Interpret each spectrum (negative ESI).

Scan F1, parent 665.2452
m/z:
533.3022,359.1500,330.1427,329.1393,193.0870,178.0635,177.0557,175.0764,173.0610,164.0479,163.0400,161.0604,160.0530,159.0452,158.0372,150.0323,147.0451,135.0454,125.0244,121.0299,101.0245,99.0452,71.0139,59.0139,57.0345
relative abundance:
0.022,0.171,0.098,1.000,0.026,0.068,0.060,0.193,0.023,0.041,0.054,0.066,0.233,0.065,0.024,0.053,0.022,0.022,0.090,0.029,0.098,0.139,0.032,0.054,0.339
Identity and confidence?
C32H41O15-; most likely C32H42O15 as [M-H]-. No structure assigned. Likely class: Lignan glycosides. CE 27.5.
Peak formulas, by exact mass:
  m/z 57.0345 C3H5O-
  m/z 59.0139 C2H3O2-
  m/z 99.0452 C5H7O2-
  m/z 101.0245 C4H5O3-
  m/z 125.0244 C6H5O3-
  m/z 159.0452 C10H7O2-
  m/z 160.0530 C10H8O2-•
  m/z 161.0604 C10H9O2-
  m/z 163.0400 C9H7O3-
  m/z 175.0764 C11H11O2-
  m/z 177.0557 C10H9O3-
  m/z 359.1500 C20H23O6-

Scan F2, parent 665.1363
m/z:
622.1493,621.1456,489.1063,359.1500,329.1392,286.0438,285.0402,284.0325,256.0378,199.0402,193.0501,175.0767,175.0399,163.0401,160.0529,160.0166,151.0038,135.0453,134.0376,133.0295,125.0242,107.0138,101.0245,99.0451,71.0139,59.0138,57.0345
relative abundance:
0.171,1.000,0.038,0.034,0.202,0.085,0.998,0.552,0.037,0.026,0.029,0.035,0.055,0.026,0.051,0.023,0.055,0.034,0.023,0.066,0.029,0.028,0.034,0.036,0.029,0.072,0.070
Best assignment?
Composition C29H29O18-; not identified further. CE 27.5.

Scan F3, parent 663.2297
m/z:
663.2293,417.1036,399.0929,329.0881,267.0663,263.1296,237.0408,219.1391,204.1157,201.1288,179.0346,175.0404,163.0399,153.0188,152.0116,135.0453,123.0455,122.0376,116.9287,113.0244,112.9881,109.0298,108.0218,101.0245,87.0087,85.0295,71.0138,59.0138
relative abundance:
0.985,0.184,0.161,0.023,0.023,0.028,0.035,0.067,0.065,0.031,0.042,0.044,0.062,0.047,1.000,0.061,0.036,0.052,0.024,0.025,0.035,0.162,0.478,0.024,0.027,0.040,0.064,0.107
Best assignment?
C32H39O15-; most likely C32H40O15 as [M-H]-. No structure assigned. CE 27.5.
Peak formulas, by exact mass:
  m/z 59.0138 C2H3O2-
  m/z 71.0138 C3H3O2-
  m/z 85.0295 C4H5O2-
  m/z 108.0218 C6H4O2-•
  m/z 109.0298 C6H5O2-
  m/z 135.0453 C8H7O2-
  m/z 152.0116 C7H4O4-•
  m/z 153.0188 C7H5O4-
  m/z 163.0399 C9H7O3-
  m/z 175.0404 C10H7O3-
  m/z 179.0346 C9H7O4-
  m/z 219.1391 C14H19O2-
  m/z 663.2293 C32H39O15- (precursor)

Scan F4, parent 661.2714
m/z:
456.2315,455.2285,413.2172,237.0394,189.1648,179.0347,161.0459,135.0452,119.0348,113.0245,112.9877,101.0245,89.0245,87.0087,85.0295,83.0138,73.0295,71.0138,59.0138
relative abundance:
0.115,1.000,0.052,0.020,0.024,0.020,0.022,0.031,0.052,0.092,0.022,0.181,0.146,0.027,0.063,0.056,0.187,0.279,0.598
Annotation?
C30H45O16-; most likely C30H46O16 as [M-H]-. No structure assigned. CE 27.5.
Peak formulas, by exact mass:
  m/z 59.0138 C2H3O2-
  m/z 71.0138 C3H3O2-
  m/z 73.0295 C3H5O2-
  m/z 83.0138 C4H3O2-
  m/z 85.0295 C4H5O2-
  m/z 89.0245 C3H5O3-
  m/z 101.0245 C4H5O3-
  m/z 113.0245 C5H5O3-
  m/z 119.0348 C4H7O4-

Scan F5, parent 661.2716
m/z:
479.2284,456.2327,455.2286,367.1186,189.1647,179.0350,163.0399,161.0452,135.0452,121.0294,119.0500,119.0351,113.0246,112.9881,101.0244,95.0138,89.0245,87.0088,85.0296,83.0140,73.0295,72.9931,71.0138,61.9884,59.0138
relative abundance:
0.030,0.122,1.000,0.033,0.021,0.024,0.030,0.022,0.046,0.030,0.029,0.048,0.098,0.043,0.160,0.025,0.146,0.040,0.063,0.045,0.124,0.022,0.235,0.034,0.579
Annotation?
C30H45O16-; most likely C30H46O16 as [M-H]-. No structure assigned. CE 27.5.
Peak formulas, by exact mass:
  m/z 59.0138 C2H3O2-
  m/z 71.0138 C3H3O2-
  m/z 73.0295 C3H5O2-
  m/z 83.0140 C4H3O2-
  m/z 85.0296 C4H5O2-
  m/z 87.0088 C3H3O3-
  m/z 89.0245 C3H5O3-
  m/z 101.0244 C4H5O3-
  m/z 112.9881 C4HO4-
  m/z 113.0246 C5H5O3-
  m/z 119.0351 C4H7O4-
  m/z 135.0452 C8H7O2-
  m/z 455.2286 C23H35O9-

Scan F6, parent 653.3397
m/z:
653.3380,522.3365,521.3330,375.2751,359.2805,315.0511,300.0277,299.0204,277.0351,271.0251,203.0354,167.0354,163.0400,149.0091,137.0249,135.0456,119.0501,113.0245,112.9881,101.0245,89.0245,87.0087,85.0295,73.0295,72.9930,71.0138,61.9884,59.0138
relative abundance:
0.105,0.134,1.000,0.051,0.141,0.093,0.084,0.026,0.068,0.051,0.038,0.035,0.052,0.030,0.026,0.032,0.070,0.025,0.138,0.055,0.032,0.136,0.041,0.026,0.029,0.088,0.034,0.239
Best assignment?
Fragments with one fitting formula: 119.0501 C8H7O-, 101.0245 C4H5O3-, 87.0087 C3H3O3-, 71.0138 C3H3O2-, 59.0138 C2H3O2-. No formula scored well. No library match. CE 27.5.

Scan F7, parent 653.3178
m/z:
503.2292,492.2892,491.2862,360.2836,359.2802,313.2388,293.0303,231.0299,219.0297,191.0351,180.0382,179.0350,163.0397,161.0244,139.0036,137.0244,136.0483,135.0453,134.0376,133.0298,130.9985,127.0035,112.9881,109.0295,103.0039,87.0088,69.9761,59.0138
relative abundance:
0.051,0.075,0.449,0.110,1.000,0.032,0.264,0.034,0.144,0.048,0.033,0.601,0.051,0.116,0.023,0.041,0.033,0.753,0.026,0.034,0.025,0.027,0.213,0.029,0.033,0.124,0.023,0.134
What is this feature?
Composition C33H49O13-; not identified further. CE 27.5.
Peak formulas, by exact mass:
  m/z 59.0138 C2H3O2-
  m/z 87.0088 C3H3O3-
  m/z 112.9881 C4HO4-
  m/z 135.0453 C8H7O2-
  m/z 137.0244 C7H5O3-
  m/z 161.0244 C9H5O3-
  m/z 163.0397 C9H7O3-
  m/z 179.0350 C9H7O4-
  m/z 191.0351 C10H7O4-
  m/z 219.0297 C11H7O5-
  m/z 293.0303 C13H9O8-
  m/z 491.2862 C24H43O10-
  m/z 503.2292 C27H35O9-

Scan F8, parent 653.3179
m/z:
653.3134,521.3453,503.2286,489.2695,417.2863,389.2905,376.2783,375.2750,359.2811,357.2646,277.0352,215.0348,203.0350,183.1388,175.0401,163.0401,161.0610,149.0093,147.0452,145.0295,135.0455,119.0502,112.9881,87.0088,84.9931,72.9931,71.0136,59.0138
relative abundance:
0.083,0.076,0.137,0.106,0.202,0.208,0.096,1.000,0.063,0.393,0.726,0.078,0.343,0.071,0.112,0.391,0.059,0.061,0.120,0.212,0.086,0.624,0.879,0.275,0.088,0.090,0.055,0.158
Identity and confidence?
C33H49O13-; most likely C33H50O13 as [M-H]-. No structure assigned. CE 27.5.
Peak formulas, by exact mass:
  m/z 59.0138 C2H3O2-
  m/z 71.0136 C3H3O2-
  m/z 72.9931 C2HO3-
  m/z 84.9931 C3HO3-
  m/z 87.0088 C3H3O3-
  m/z 112.9881 C4HO4-
  m/z 119.0502 C8H7O-
  m/z 135.0455 C8H7O2-
  m/z 145.0295 C9H5O2-
  m/z 147.0452 C9H7O2-
  m/z 149.0093 C4H5O6-
  m/z 161.0610 C10H9O2-
  m/z 163.0401 C9H7O3-
  m/z 175.0401 C10H7O3-
  m/z 183.1388 C11H19O2-
  m/z 203.0350 C11H7O4-
  m/z 215.0348 C12H7O4-
  m/z 277.0352 C13H9O7-
  m/z 357.2646 C20H37O5-
  m/z 359.2811 C20H39O5-
  m/z 417.2863 C22H41O7-
  m/z 503.2286 C27H35O9-
  m/z 653.3134 C33H49O13- (precursor)

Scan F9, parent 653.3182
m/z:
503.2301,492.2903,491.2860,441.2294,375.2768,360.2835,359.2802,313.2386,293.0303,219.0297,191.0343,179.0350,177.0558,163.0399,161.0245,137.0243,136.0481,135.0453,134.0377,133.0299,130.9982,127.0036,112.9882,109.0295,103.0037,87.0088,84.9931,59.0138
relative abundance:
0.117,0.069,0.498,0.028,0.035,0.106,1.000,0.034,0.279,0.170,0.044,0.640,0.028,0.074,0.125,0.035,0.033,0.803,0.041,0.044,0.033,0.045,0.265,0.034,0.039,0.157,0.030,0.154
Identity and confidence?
Composition C33H49O13-; not identified further. CE 27.5.
Peak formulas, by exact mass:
  m/z 59.0138 C2H3O2-
  m/z 87.0088 C3H3O3-
  m/z 112.9882 C4HO4-
  m/z 127.0036 C5H3O4-
  m/z 133.0299 C8H5O2-
  m/z 135.0453 C8H7O2-
  m/z 161.0245 C9H5O3-
  m/z 163.0399 C9H7O3-
  m/z 179.0350 C9H7O4-
  m/z 219.0297 C11H7O5-
  m/z 293.0303 C13H9O8-
  m/z 503.2301 C27H35O9-

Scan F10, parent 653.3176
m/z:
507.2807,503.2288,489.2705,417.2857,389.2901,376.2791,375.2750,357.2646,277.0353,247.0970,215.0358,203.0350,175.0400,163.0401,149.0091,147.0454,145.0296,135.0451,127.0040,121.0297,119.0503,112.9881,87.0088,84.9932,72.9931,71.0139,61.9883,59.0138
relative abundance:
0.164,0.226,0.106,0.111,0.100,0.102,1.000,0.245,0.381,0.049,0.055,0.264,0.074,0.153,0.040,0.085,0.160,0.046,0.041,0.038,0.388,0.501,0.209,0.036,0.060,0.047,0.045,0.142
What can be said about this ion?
Best ion formula, uncertain: C33H49O13-. CE 27.5.
Peak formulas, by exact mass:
  m/z 59.0138 C2H3O2-
  m/z 71.0139 C3H3O2-
  m/z 72.9931 C2HO3-
  m/z 87.0088 C3H3O3-
  m/z 112.9881 C4HO4-
  m/z 119.0503 C8H7O-
  m/z 127.0040 C5H3O4-
  m/z 135.0451 C8H7O2-
  m/z 145.0296 C9H5O2-
  m/z 147.0454 C9H7O2-
  m/z 149.0091 C4H5O6-
  m/z 163.0401 C9H7O3-
  m/z 175.0400 C10H7O3-
  m/z 203.0350 C11H7O4-
  m/z 215.0358 C12H7O4-
  m/z 277.0353 C13H9O7-
  m/z 357.2646 C20H37O5-
  m/z 417.2857 C22H41O7-
  m/z 489.2705 C24H41O10-
  m/z 503.2288 C27H35O9-

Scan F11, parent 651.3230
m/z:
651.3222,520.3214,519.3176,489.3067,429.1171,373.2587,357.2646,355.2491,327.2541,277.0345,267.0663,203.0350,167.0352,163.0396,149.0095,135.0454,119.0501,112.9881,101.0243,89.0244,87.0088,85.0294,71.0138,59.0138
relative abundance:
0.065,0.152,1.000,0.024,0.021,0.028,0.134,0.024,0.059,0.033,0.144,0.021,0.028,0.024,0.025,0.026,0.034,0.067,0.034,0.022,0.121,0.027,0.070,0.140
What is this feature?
Fragments with one fitting formula: 87.0088 C3H3O3-, 71.0138 C3H3O2-, 59.0138 C2H3O2-. No formula scored well. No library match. CE 27.5.

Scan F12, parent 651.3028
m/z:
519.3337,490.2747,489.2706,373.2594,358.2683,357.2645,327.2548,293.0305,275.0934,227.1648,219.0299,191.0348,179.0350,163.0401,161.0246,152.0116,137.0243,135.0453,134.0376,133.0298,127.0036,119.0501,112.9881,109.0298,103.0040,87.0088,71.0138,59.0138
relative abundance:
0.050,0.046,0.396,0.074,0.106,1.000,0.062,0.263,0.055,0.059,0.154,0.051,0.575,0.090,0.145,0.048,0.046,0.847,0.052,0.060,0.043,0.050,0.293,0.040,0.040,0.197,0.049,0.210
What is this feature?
Composition C33H47O13-; not identified further. CE 27.5.
Peak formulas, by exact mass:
  m/z 59.0138 C2H3O2-
  m/z 71.0138 C3H3O2-
  m/z 87.0088 C3H3O3-
  m/z 103.0040 C3H3O4-
  m/z 109.0298 C6H5O2-
  m/z 112.9881 C4HO4-
  m/z 119.0501 C8H7O-
  m/z 127.0036 C5H3O4-
  m/z 133.0298 C8H5O2-
  m/z 135.0453 C8H7O2-
  m/z 137.0243 C7H5O3-
  m/z 161.0246 C9H5O3-
  m/z 163.0401 C9H7O3-
  m/z 179.0350 C9H7O4-
  m/z 191.0348 C10H7O4-
  m/z 219.0299 C11H7O5-
  m/z 275.0934 C15H15O5-
  m/z 293.0305 C13H9O8-
  m/z 327.2548 C19H35O4-
  m/z 489.2706 C24H41O10-
  m/z 519.3337 C30H47O7-

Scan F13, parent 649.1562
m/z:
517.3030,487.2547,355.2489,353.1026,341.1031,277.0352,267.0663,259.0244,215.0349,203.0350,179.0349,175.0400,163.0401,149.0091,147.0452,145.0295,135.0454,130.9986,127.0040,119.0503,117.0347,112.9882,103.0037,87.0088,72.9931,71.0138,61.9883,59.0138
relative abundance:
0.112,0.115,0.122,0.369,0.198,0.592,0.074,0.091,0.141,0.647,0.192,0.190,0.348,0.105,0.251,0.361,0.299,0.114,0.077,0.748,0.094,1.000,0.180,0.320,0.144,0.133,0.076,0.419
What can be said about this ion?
Fragments with one fitting formula: 127.0040 C5H3O4-, 119.0503 C8H7O-, 117.0347 C8H5O-, 103.0037 C3H3O4-, 87.0088 C3H3O3-, 72.9931 C2HO3-, 71.0138 C3H3O2-, 59.0138 C2H3O2-. No formula scored well. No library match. CE 27.5.

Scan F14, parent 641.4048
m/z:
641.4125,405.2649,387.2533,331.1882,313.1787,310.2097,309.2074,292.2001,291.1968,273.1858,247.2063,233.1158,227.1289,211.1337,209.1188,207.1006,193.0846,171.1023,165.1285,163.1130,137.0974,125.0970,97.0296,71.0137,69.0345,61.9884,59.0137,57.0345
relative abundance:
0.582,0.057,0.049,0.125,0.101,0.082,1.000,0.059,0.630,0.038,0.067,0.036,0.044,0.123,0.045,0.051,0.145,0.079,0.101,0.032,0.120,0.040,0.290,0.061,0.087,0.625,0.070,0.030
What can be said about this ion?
Fragments with one fitting formula: 165.1285 C11H17O-, 137.0974 C9H13O-, 97.0296 C5H5O2-, 71.0137 C3H3O2-, 69.0345 C4H5O-, 59.0137 C2H3O2-. No formula scored well. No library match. CE 27.5.

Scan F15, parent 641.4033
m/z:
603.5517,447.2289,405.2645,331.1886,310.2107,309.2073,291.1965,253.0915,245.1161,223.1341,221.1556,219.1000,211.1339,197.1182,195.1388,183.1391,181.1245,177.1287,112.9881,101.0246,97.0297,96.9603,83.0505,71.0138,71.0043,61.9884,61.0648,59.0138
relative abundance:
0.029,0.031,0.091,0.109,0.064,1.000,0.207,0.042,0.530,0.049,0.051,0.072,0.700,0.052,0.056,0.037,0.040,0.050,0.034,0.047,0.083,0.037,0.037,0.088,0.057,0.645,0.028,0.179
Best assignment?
Fragments with one fitting formula: 97.0297 C5H5O2-, 71.0138 C3H3O2-, 59.0138 C2H3O2-. No formula scored well. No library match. CE 27.5.

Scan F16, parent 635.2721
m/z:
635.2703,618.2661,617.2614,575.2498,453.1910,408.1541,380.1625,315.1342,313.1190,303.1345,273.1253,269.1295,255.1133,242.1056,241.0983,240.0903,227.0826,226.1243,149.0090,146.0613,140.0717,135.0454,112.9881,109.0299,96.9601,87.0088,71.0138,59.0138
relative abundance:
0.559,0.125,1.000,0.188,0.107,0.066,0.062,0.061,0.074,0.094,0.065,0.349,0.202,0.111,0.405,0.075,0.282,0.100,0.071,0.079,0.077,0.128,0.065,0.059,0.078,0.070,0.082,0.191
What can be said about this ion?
Best ion formula, uncertain: C33H39N4O9-. CE 27.5.

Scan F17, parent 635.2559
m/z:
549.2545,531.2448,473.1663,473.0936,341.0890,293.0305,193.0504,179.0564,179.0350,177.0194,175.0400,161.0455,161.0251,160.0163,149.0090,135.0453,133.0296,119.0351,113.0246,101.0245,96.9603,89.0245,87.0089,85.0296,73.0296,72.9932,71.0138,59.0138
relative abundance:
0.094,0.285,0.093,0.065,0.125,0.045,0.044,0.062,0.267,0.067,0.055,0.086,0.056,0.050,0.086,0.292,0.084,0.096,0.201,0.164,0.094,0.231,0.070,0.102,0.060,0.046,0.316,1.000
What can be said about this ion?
C28H43O16-; most likely C28H44O16 as [M-H]-. No structure assigned. CE 27.5.
Peak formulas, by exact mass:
  m/z 59.0138 C2H3O2-
  m/z 71.0138 C3H3O2-
  m/z 72.9932 C2HO3-
  m/z 73.0296 C3H5O2-
  m/z 85.0296 C4H5O2-
  m/z 87.0089 C3H3O3-
  m/z 89.0245 C3H5O3-
  m/z 101.0245 C4H5O3-
  m/z 113.0246 C5H5O3-
  m/z 119.0351 C4H7O4-
  m/z 133.0296 C8H5O2-
  m/z 135.0453 C8H7O2-
  m/z 149.0090 C4H5O6-
  m/z 161.0251 C9H5O3-
  m/z 161.0455 C6H9O5-
  m/z 175.0400 C10H7O3-
  m/z 177.0194 C9H5O4-
  m/z 179.0350 C9H7O4-
  m/z 179.0564 C6H11O6-
  m/z 193.0504 C10H9O4-
  m/z 293.0305 C13H9O8-
  m/z 341.0890 C15H17O9-
  m/z 531.2448 C25H39O12-

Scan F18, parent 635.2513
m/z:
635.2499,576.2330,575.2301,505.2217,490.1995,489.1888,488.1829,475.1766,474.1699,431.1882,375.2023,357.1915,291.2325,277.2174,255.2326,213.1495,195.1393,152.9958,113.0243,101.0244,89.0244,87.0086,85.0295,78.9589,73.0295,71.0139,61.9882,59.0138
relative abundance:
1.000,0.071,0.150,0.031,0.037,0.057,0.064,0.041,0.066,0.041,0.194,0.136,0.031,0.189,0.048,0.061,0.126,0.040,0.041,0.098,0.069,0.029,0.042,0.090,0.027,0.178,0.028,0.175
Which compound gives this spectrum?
Fragments with one fitting formula: 113.0243 C5H5O3-, 101.0244 C4H5O3-, 89.0244 C3H5O3-, 87.0086 C3H3O3-, 85.0295 C4H5O2-, 73.0295 C3H5O2-, 71.0139 C3H3O2-, 59.0138 C2H3O2-. Candidate ion formulas, none certain: C36H35N4O7- 0.13. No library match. CE 27.5.

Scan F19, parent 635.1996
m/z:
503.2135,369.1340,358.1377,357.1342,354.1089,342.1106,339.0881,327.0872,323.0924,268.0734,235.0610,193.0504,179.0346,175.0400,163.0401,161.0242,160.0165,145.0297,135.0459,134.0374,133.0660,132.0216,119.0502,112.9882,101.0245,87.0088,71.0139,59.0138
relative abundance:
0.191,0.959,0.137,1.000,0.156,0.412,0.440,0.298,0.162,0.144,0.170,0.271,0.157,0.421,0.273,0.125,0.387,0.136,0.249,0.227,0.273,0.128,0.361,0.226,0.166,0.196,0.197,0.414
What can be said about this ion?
Fragments with one fitting formula: 133.0660 C9H9O-, 119.0502 C8H7O-, 101.0245 C4H5O3-, 87.0088 C3H3O3-, 71.0139 C3H3O2-, 59.0138 C2H3O2-. No formula scored well. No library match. CE 27.5.

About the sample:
Source given for the study: Pterocarpus macrocarpus
Instrument: Q Exactive
Data set: Reference metabolome of Pterocarpus macrocarpus, several tissues, redundant spectra removed
